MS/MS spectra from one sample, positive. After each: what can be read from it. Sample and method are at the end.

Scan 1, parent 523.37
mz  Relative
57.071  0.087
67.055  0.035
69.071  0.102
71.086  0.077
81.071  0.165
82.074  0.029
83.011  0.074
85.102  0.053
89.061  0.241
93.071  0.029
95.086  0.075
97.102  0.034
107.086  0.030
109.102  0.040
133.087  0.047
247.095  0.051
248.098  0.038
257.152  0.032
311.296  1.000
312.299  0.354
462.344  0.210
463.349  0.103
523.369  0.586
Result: By mass alone: 95.086 C7H11+, 89.061 C4H9O2+, 85.102 C6H13+, 81.071 C6H9+, 71.086 C5H11+, 69.071 C5H9+. Elutes at 504 s.

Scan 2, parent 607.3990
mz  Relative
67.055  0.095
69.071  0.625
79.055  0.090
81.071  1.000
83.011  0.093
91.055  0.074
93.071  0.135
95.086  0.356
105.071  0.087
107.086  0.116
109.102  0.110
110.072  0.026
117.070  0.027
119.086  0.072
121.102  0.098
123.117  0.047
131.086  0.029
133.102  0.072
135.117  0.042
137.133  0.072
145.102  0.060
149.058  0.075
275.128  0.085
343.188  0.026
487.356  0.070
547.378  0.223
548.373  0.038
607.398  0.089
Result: By mass alone: 137.133 C10H17+, 119.086 C9H11+, 109.102 C8H13+, 107.086 C8H11+, 105.071 C8H9+, 95.086 C7H11+, 93.071 C7H9+, 91.055 C7H7+, 81.071 C6H9+, 79.055 C6H7+, 69.071 C5H9+, 67.055 C5H7+. Elutes at 505 s.

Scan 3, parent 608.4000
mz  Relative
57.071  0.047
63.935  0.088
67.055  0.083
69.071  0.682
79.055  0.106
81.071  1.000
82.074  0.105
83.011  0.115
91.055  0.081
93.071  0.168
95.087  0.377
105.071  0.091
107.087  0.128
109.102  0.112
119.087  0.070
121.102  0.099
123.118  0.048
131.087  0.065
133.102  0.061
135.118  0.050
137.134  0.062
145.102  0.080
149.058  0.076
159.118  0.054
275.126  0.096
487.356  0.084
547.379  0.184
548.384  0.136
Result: By mass alone: 159.118 C12H15+, 137.134 C10H17+, 131.087 C10H11+, 109.102 C8H13+. Elutes at 505 s.

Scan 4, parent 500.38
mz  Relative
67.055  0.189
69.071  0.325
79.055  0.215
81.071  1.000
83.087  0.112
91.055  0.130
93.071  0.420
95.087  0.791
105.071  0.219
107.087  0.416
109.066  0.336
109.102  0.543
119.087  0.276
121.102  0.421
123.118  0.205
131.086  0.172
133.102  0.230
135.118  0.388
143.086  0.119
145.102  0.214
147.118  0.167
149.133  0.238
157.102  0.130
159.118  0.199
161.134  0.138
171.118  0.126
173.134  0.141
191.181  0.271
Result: The ion is C32H51O4+. Likely class: Prenol lipids. The selected precursor is its M+1 isotope peak. Confidence 0.96. Elutes at 505 s.

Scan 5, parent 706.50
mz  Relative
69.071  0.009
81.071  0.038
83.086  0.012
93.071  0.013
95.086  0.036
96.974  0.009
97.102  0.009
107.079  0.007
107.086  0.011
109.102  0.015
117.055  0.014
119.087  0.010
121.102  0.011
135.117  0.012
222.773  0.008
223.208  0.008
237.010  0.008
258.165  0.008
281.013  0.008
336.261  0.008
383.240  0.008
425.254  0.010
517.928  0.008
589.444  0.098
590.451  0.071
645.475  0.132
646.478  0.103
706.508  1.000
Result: By mass alone: 119.087 C9H11+, 117.055 C5H9O3+, 107.086 C8H11+, 97.102 C7H13+, 95.086 C7H11+, 93.071 C7H9+, 83.086 C6H11+. Elutes at 507 s.

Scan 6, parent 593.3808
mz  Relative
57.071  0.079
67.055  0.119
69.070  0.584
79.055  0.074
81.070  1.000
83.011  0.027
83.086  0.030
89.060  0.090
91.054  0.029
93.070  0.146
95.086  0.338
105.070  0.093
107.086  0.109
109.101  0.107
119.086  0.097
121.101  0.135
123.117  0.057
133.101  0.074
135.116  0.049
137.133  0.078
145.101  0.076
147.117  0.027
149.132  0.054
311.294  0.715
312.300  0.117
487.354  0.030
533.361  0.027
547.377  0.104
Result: By mass alone: 137.133 C10H17+, 119.086 C9H11+, 109.101 C8H13+, 107.086 C8H11+, 105.070 C8H9+, 95.086 C7H11+, 93.070 C7H9+, 89.060 C4H9O2+, 81.070 C6H9+, 79.055 C6H7+, 69.070 C5H9+, 67.055 C5H7+, 57.071 C4H9+. Elutes at 507 s.

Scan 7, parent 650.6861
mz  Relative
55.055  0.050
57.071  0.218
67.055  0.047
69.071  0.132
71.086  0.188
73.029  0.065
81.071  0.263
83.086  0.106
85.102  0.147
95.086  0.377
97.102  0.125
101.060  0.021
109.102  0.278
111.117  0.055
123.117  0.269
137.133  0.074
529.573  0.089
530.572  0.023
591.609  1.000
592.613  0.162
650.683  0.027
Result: By mass alone: 137.133 C10H17+, 111.117 C8H15+, 109.102 C8H13+, 97.102 C7H13+, 95.086 C7H11+, 85.102 C6H13+, 83.086 C6H11+, 81.071 C6H9+, 73.029 C3H5O2+, 71.086 C5H11+, 69.071 C5H9+, 57.071 C4H9+. Elutes at 509 s.

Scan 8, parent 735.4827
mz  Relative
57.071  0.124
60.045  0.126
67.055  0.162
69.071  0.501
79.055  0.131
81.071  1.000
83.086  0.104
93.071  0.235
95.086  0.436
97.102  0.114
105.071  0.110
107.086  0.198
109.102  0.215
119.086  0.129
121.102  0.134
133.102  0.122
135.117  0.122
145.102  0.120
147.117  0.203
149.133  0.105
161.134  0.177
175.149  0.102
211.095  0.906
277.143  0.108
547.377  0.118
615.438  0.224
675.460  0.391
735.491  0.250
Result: By mass alone: 161.134 C12H17+, 149.133 C11H17+, 119.086 C9H11+, 109.102 C8H13+, 107.086 C8H11+, 105.071 C8H9+, 97.102 C7H13+, 95.086 C7H11+, 93.071 C7H9+, 83.086 C6H11+, 81.071 C6H9+, 79.055 C6H7+, 69.071 C5H9+, 67.055 C5H7+, 60.045 C2H6NO+, 57.071 C4H9+. Elutes at 509 s.

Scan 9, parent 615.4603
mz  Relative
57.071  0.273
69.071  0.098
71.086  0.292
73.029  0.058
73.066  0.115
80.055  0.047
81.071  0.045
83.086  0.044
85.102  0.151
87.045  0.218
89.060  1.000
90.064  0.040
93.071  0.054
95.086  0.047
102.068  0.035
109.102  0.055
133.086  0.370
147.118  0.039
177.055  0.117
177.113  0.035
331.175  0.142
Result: By mass alone: 109.102 C8H13+, 89.060 C4H9O2+, 87.045 C4H7O2+, 85.102 C6H13+, 73.066 C4H9O+, 73.029 C3H5O2+, 71.086 C5H11+, 69.071 C5H9+, 57.071 C4H9+. Elutes at 510 s.

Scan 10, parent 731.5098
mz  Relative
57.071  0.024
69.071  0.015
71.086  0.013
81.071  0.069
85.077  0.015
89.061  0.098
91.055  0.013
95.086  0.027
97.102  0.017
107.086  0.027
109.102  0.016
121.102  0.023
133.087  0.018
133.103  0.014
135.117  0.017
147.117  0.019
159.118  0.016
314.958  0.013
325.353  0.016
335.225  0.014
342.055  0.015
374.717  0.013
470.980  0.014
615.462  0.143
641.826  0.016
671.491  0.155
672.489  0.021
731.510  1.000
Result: By mass alone: 159.118 C12H15+, 109.102 C8H13+, 107.086 C8H11+, 97.102 C7H13+, 95.086 C7H11+, 89.061 C4H9O2+, 71.086 C5H11+. Elutes at 511 s.

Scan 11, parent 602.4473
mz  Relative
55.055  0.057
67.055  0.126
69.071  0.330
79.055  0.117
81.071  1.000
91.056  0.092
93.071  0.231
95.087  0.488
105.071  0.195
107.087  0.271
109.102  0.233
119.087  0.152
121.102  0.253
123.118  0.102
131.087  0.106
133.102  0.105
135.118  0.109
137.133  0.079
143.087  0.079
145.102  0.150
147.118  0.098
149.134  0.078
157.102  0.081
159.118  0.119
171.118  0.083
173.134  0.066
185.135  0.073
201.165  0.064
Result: By mass alone: 157.102 C12H13+, 137.133 C10H17+, 131.087 C10H11+. Elutes at 512 s.

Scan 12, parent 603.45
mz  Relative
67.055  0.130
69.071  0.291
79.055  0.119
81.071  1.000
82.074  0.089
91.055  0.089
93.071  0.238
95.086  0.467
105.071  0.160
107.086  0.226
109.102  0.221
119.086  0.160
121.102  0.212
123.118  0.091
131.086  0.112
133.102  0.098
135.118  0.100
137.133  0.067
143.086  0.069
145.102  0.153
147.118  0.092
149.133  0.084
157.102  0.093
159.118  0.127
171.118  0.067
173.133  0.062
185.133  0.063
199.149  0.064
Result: By mass alone: 173.133 C13H17+, 171.118 C13H15+, 159.118 C12H15+, 157.102 C12H13+, 149.133 C11H17+, 143.086 C11H11+, 137.133 C10H17+, 131.086 C10H11+, 119.086 C9H11+, 109.102 C8H13+, 107.086 C8H11+, 105.071 C8H9+, 95.086 C7H11+, 93.071 C7H9+, 91.055 C7H7+, 81.071 C6H9+, 79.055 C6H7+, 67.055 C5H7+. Elutes at 513 s.

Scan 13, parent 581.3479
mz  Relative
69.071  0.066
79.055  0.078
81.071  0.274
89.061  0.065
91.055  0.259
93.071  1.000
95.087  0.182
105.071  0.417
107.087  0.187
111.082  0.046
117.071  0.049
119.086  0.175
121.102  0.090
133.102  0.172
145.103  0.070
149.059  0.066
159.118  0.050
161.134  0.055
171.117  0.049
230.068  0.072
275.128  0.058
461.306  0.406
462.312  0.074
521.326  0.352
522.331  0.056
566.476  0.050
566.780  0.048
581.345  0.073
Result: By mass alone: 119.086 C9H11+. Elutes at 513 s.

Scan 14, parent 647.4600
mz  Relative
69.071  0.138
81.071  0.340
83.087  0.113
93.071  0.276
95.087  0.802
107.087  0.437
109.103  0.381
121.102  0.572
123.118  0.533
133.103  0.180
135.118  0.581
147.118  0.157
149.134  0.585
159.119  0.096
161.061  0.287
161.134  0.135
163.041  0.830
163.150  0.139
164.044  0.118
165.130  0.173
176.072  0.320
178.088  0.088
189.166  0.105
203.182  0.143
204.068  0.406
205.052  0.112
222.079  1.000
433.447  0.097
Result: No annotation. Elutes at 524 s.

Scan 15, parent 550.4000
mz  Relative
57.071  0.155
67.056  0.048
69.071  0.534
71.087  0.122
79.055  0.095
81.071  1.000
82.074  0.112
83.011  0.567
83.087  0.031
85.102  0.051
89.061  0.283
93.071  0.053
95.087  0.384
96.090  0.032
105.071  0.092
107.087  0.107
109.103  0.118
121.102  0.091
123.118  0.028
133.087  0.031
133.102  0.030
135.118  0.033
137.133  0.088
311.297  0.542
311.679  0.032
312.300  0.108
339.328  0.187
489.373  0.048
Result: By mass alone: 137.133 C10H17+, 93.071 C7H9+. Elutes at 526 s.

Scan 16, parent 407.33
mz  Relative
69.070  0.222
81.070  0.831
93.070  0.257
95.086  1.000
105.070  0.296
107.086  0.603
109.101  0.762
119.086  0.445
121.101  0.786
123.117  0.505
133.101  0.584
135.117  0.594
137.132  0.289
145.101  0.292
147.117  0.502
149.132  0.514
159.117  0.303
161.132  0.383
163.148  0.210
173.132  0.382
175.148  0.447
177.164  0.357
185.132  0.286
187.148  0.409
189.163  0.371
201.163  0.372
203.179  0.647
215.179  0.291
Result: By mass alone: 173.132 C13H17+, 163.148 C12H19+, 161.132 C12H17+, 159.117 C12H15+, 149.132 C11H17+, 137.132 C10H17+, 119.086 C9H11+, 109.101 C8H13+, 107.086 C8H11+, 105.070 C8H9+, 95.086 C7H11+, 93.070 C7H9+, 81.070 C6H9+, 69.070 C5H9+. Elutes at 530 s.

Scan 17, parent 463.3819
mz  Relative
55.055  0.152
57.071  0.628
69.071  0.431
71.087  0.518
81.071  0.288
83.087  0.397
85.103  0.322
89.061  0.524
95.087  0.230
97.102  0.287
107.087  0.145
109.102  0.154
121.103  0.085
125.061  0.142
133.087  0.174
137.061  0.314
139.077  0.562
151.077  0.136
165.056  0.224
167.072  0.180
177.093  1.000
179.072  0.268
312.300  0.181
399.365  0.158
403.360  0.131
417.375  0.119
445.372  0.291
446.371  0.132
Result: Unassigned. Elutes at 530 s.

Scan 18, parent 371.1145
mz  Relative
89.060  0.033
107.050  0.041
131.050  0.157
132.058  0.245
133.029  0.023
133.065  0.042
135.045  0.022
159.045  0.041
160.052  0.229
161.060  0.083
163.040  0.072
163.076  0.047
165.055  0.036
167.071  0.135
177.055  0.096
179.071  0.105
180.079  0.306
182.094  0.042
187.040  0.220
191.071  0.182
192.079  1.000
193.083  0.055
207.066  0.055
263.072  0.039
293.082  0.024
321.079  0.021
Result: Unassigned. Elutes at 531 s.

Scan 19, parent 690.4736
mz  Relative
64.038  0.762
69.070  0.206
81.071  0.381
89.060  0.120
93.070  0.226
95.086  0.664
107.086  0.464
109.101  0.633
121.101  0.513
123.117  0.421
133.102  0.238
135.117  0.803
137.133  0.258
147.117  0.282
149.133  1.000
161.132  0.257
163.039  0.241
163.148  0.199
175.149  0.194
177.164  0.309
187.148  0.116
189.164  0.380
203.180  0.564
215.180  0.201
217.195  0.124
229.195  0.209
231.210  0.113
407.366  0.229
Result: By mass alone: 163.148 C12H19+, 161.132 C12H17+, 149.133 C11H17+, 137.133 C10H17+, 109.101 C8H13+, 107.086 C8H11+, 95.086 C7H11+, 93.070 C7H9+, 89.060 C4H9O2+, 81.071 C6H9+, 69.070 C5H9+. Elutes at 540 s.

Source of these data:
Species: Euphorbiaceae
Acquired on: Q-Exactive Plus
Preparation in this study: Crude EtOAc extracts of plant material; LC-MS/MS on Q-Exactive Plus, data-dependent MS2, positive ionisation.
Run details: method: Q-Exactive Plus, ddMS2, positive mode; extract: ethyl acetate; material: plant crude extract; setting: New Caledonia
Data set: New Caledonian Euphorbiaceae part2
Repository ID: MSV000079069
